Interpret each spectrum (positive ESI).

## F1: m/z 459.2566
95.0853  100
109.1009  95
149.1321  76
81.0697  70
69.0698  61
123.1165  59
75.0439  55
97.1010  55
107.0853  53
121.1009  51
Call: Tentative formulas, best first: C23H39O9+, score 0.85. Assuming C23H39O9+: fragments: 149.1321 C11H17+, 109.1009 C8H13+, 107.0853 C8H11+, 97.1010 C7H13+, 95.0853 C7H11+, 81.0697 C6H9+, 75.0439 C3H7O2+, 69.0698 C5H9+. Retention 5.2 min.

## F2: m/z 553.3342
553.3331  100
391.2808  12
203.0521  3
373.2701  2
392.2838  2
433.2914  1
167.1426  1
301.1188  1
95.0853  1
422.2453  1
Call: Ion C28H50NaO9+, likely [M+Na]+ of C28H50O9; structure open. Another ion of the same compound would help confirm this. Retention 5.4 min.
Annotated peaks: m/z 95.0853 C7H11+; m/z 167.1426 C11H19O+; m/z 203.0521 C6H12NaO6+; m/z 373.2701 C22H38NaO3+; m/z 391.2808 C22H40NaO4+; m/z 433.2914 C24H42NaO5+; m/z 553.3331 C28H50NaO9+ precursor

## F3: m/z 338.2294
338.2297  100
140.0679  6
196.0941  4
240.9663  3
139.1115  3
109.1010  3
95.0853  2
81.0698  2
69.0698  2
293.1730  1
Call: Tentative composition C17H33NNaO4+. Retention 5.6 min.
Annotated peaks: m/z 69.0698 C5H9+; m/z 81.0698 C6H9+; m/z 95.0853 C7H11+; m/z 109.1010 C8H13+; m/z 139.1115 C9H15O+; m/z 140.0679 C5H11NNaO2+; m/z 196.0941 C8H15NNaO3+; m/z 338.2297 C17H33NNaO4+ precursor

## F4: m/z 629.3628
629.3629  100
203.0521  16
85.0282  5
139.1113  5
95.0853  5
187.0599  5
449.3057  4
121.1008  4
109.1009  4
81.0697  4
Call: By mass alone: 139.1113 C9H15O+, 109.1009 C8H13+, 95.0853 C7H11+, 85.0282 C4H5O2+, 81.0697 C6H9+. Retention 5.4 min.

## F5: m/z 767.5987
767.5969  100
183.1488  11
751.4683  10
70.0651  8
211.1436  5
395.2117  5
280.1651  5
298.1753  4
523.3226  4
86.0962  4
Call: By mass alone: 86.0962 C5H12N+, 70.0651 C4H8N+. Often a marker: 86.0962 (leucine or isoleucine immonium), 70.0651 (proline immonium); isomers are possible. Retention 5.1 min.

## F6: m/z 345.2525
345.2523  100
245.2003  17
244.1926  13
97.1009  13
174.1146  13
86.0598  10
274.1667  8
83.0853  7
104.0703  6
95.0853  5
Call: Ion C21H33N2O2+, likely [M+H]+ of C21H32N2O2; structure open. Retention 5.1 min.
Annotated peaks: m/z 83.0853 C6H11+; m/z 86.0598 C4H8NO+; m/z 95.0853 C7H11+; m/z 97.1009 C7H13+; m/z 104.0703 C4H10NO2+; m/z 174.1146 C11H14N2+•; m/z 244.1926 C16H24N2+•; m/z 245.2003 C16H25N2+; m/z 274.1667 C16H22N2O2+•; m/z 345.2523 C21H33N2O2+ precursor

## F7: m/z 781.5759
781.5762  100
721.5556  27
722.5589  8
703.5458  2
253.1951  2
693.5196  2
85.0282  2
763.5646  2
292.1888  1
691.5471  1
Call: Neutral losses: C2H4O2 to 721.5556. By mass alone: 85.0282 C4H5O2+. Retention 5.4 min.

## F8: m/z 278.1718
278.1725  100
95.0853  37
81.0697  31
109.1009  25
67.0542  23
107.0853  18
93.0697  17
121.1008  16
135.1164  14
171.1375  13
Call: By mass alone: 171.1375 C10H19O2+, 135.1164 C10H15+, 109.1009 C8H13+, 107.0853 C8H11+, 95.0853 C7H11+, 93.0697 C7H9+, 81.0697 C6H9+, 67.0542 C5H7+. Retention 5.1 min.

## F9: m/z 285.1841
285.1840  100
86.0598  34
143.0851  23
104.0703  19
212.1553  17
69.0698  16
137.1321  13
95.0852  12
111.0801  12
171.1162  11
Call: Tentative composition C19H25O2+. Retention 5.4 min.
Annotated peaks: m/z 69.0698 C5H9+; m/z 95.0852 C7H11+; m/z 111.0801 C7H11O+; m/z 137.1321 C10H17+; m/z 143.0851 C11H11+; m/z 171.1162 C13H15+; m/z 212.1553 C16H20+•; m/z 285.1840 C19H25O2+ precursor

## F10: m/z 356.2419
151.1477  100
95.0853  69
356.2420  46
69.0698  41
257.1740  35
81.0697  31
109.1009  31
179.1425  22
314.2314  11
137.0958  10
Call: Ion C19H34NO5+, likely [M+H]+ of C19H33NO5; structure open. Retention 5.7 min.
Annotated peaks: m/z 69.0698 C5H9+; m/z 81.0697 C6H9+; m/z 95.0853 C7H11+; m/z 109.1009 C8H13+; m/z 137.0958 C9H13O+; m/z 151.1477 C11H19+; m/z 179.1425 C12H19O+; m/z 257.1740 C14H25O4+; m/z 314.2314 C17H32NO4+; m/z 356.2420 C19H34NO5+ precursor

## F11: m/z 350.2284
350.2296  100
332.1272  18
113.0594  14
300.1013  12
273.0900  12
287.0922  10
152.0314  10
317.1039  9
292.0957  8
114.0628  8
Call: By mass alone: 113.0594 C6H9O2+. Retention 5.1 min.

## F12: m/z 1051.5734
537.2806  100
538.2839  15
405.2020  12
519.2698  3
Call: Tentative composition C60H84NaO14+. Some main peaks are unassigned, so the spectrum may be mixed. Retention 5.5 min.

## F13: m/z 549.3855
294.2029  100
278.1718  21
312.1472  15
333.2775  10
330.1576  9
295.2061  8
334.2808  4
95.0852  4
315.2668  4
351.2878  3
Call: Tentative composition C29H54N2NaO6+. Retention 5.3 min.
Annotated peaks: m/z 278.1718 C14H25NNaO3+; m/z 294.2029 C15H29NNaO3+; m/z 333.2775 C22H37O2+

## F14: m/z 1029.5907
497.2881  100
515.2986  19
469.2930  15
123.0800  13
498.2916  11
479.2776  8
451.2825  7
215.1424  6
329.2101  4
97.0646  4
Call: Tentative composition C60H85O14+. Retention 5.5 min.
Annotated peaks: m/z 123.0800 C8H11O+; m/z 215.1424 C15H19O+; m/z 451.2825 C29H39O4+; m/z 469.2930 C29H41O5+; m/z 479.2776 C30H39O5+; m/z 497.2881 C30H41O6+; m/z 515.2986 C30H43O7+

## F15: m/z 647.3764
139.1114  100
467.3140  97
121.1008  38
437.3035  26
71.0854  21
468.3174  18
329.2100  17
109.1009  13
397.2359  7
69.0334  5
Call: Ion C36H55O10+, likely [M+H]+ of C36H54O10; structure open. Retention 5.1 min.
Annotated peaks: m/z 69.0334 C4H5O+; m/z 71.0854 C5H11+; m/z 109.1009 C8H13+; m/z 139.1114 C9H15O+; m/z 329.2100 C21H29O3+; m/z 397.2359 C25H33O4+; m/z 437.3035 C29H41O3+; m/z 467.3140 C30H43O4+

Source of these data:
Organism or sample type: Alternaria
Instrument: Q Exactive
Time: 3 weeks
Material: fungal culture extract
Method: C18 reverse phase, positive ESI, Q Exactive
Extract: ethyl acetate
Dataset: Chemical and Genetic Fungal Diversity
Accession: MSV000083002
